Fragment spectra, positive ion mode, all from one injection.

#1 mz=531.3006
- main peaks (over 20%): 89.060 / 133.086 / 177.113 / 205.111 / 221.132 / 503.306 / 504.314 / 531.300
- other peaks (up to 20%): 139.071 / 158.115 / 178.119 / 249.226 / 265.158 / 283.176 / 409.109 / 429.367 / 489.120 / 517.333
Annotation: Likely formula C23H46O13 ([M+H]+, ion C23H47O13+). Elutes at 3.0 min.
Ranked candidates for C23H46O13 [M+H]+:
  O=C(O)CCOCCOCCOCCOCCOCCOCCOCCOCCOCCOCCO, p=38%
  COC(=O)COCCOCCOCCOCCOCCOCCOCCOCCOCCOCCO, p=13%
  CC(OCCOCCOCCOCCOCCOCCOCCOCCOCCOCCO)C(=O)O, p=10%
  not listed, p=39%
Peak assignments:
  89.060 = C4H9O2+
  133.086 = C6H13O3+
  177.113 = C8H17O4+
  221.132 = C17H17+
  265.158 = C19H21O+
  283.176 = C12H27O7+
  503.306 = C22H47O12+
  531.300 = C23H47O13+ (precursor)

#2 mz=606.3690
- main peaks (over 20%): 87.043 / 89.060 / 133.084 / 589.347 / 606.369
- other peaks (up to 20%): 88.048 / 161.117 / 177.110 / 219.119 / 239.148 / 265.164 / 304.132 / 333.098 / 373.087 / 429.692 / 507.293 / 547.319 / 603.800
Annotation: The ion is C26H56NO14+. This scan alone may not settle the call. Elutes at 3.2 min.

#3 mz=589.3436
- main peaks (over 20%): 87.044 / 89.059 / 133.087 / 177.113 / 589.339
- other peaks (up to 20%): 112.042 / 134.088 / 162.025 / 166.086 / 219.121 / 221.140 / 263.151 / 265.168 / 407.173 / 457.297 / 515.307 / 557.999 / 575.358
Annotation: Likely formula C26H52O14 ([M+H]+, ion C26H53O14+). This scan alone may not settle the call. Elutes at 3.2 min.
Ranked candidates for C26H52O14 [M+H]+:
  CC(=O)OCCOCCOCCOCCOCCOCCOCCOCCOCCOCCOCCOCCO (in silico), p=17%
  COC(=O)CCOCCOCCOCCOCCOCCOCCOCCOCCOCCOCCOCCO, p=4%
  not listed, p=79%
Peak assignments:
  87.044 = C4H7O2+
  89.059 = C4H9O2+
  407.173 = C14H31O13+
  457.297 = C21H45O10+
  515.307 = C23H47O12+
  589.339 = C26H53O14+ (precursor)

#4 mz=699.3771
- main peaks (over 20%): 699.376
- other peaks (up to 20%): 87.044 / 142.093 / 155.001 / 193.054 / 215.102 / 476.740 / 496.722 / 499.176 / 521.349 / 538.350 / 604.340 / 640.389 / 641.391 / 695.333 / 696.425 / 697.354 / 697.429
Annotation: Tentative composition C30H60NaO16+. This ion alone may not settle the call. Elutes at 3.4 min.

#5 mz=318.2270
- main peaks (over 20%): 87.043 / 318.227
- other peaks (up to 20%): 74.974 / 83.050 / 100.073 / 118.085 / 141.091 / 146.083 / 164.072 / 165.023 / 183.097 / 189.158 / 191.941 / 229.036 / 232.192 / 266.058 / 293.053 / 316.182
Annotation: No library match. Ranked ion formulas (unconfirmed): C16H32NO5+ 0.25. By mass alone: 118.085 C5H12NO2+, 87.043 C4H7O2+. Elutes at 3.6 min.

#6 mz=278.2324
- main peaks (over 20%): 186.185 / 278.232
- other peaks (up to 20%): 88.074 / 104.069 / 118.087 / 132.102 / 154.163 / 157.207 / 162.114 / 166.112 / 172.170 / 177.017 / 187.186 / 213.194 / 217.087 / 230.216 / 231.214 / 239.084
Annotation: The ion is C14H32NO4+. This scan alone may not settle the call. Elutes at 3.6 min.
Ranked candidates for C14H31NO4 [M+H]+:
  3-[2,3-dihydroxypropyl(octyl)amino]propane-1,2-diol, CCCCCCCCN(CC(O)CO)CC(O)CO, p=18%
  CCCCCCCC[N+]([O-])(CCO)CCOCCO (in silico), p=12%
  not listed, p=70%
Peak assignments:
  118.087 = C5H12NO2+
  132.102 = C6H14NO2+
  172.170 = C10H22NO+
  186.185 = C11H24NO+
  278.232 = C14H32NO4+ (precursor)

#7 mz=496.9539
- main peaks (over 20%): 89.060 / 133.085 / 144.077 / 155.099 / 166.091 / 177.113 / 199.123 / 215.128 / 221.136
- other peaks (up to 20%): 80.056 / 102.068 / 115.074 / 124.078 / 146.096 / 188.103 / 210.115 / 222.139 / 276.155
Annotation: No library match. Formula: undetermined. By mass alone: 146.096 C10H12N+, 89.060 C4H9O2+. Commonly read as 89.060 (polyethylene glycol unit), though other structures fit. Elutes at 3.7 min.

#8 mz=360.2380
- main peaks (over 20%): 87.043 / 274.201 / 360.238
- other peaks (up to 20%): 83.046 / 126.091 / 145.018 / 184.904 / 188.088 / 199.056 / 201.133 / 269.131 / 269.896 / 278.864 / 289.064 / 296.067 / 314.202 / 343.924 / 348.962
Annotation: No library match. Ranked ion formulas (unconfirmed): C18H34NO6+ 0.10. By mass alone: 87.043 C4H7O2+. Elutes at 3.9 min.

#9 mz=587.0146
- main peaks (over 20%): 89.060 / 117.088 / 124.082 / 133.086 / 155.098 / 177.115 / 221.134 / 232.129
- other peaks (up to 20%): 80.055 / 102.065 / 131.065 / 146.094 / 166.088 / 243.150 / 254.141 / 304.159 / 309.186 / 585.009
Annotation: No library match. Formula: undetermined. By mass alone: 102.065 C3H8N3O+, 89.060 C4H9O2+. Commonly read as 89.060 (polyethylene glycol unit), though other structures fit. Elutes at 3.9 min.

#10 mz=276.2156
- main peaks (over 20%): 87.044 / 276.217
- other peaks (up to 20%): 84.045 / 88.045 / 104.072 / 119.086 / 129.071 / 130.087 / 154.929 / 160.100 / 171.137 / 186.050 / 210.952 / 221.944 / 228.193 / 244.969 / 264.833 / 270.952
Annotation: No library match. Ranked ion formulas (unconfirmed): C14H30NO4+ 0.17. By mass alone: 130.087 C6H12NO2+, 87.044 C4H7O2+. Elutes at 4.0 min.

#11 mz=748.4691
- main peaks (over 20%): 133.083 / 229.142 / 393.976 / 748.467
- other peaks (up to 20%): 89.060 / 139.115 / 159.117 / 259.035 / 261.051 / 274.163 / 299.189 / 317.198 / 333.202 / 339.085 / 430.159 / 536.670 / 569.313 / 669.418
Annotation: Tentative composition C34H70NO16+. This scan alone may not settle the call. Elutes at 4.2 min.

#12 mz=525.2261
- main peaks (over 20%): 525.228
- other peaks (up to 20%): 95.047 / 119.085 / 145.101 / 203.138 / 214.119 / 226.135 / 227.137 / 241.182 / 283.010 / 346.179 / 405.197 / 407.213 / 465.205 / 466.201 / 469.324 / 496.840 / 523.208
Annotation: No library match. Formula: undetermined. Precursor loses C2H4O2 to 465.205. By mass alone: 145.101 C11H13+, 119.085 C9H11+. Elutes at 4.8 min.

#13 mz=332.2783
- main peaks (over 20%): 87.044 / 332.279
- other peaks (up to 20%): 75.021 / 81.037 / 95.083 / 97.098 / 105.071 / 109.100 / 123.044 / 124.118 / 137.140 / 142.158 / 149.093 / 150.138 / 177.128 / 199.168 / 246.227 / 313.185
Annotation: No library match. Ranked ion formulas (unconfirmed): C18H38NO4+ 0.48. By mass alone: 142.158 C9H20N+, 87.044 C4H7O2+. Elutes at 5.7 min.

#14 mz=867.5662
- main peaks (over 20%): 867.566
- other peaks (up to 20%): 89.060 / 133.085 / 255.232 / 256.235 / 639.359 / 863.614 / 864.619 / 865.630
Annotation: [M+Na]+ of C42H84O16; probably CCCCCCCCCCCCCC(=O)OCCOCCOCCOCCOCCOCCOCCOCCOCCOCCOCCOCCOCCOCCO or a near isomer. This ion alone may not settle the call. Elutes at 6.7 min.
Peak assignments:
  89.060 = C4H9O2+
  133.085 = C6H13O3+
  255.232 = C16H31O2+
  639.359 = C28H56NaO14+
  867.566 = C42H84NaO16+ (precursor)

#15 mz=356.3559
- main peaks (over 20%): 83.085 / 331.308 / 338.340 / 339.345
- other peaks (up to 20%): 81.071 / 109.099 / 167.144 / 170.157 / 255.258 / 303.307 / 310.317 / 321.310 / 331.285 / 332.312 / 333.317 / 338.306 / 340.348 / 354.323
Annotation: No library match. Formula: undetermined. By mass alone: 83.085 C6H11+. Elutes at 7.1 min.

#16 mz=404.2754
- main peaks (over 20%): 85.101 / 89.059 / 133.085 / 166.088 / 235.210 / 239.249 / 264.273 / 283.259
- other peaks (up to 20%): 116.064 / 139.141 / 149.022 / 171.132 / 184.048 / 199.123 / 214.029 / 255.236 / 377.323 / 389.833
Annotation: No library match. Formula: undetermined. By mass alone: 89.059 C4H9O2+, 85.101 C6H13+. Commonly read as 89.059 (polyethylene glycol unit), though other structures fit. Elutes at 7.4 min.

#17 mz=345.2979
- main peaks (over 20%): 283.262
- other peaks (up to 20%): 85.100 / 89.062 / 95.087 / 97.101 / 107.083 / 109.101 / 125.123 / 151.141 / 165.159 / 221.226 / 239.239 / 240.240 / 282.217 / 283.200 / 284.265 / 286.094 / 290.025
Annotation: [M+H]+ of C20H40O4; a weak lead is 2-(2-hydroxyethoxy)ethyl hexadecanoate, CCCCCCCCCCCCCCCC(=O)OCCOCCO or something close to it. This scan alone may not settle the call. Elutes at 7.6 min.
Ranked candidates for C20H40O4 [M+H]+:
  2-(2-hydroxyethoxy)ethyl hexadecanoate, CCCCCCCCCCCCCCCC(=O)OCCOCCO, p=59%
  not listed, p=41%
Peak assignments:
  97.101 = C7H13+
  109.101 = C8H13+
  283.262 = C18H35O2+

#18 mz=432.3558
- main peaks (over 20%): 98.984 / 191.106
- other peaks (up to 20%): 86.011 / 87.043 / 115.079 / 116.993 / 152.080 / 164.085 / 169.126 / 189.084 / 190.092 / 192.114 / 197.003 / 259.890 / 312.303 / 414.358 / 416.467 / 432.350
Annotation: Tentative composition C28H47O3+. The selected precursor is its M+1 isotope peak. Elutes at 8.4 min.

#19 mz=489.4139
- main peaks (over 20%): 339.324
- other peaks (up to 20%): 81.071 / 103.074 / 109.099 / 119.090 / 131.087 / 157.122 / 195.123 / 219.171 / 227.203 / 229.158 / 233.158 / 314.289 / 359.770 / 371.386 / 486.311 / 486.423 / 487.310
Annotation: Likely formula C28H56O6 ([M+H]+, ion C28H57O6+). This scan alone may not settle the call. Elutes at 8.7 min.
Ranked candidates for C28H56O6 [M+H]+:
  CCCCCCCCCCCCCCCCCCCC(=O)OCCOCCOCCOCCO (in silico), p=12%
  CCCCCCCCC=CCCCCCCCCOCCOCCOCCOCCOCCO, p=3%
  not listed, p=85%
Peak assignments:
  157.122 = C9H17O2+
  195.123 = C8H19O5+
  229.158 = C16H21O+
  339.324 = C22H43O2+
  371.386 = C24H51O2+

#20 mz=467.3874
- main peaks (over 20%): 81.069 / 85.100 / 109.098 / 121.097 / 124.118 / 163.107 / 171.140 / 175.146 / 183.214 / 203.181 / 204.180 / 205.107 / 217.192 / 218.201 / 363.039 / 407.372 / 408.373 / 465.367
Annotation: Tentative composition C32H51O2+. Elutes at 8.9 min.

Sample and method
Organism: Homo sapiens
Instrument: maXis
Study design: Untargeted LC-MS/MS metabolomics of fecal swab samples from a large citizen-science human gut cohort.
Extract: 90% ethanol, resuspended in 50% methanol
Clinical group: unhealthy (not otherwise specified)
Material: feces
Dataset: AmericanGut3K dataset
Repository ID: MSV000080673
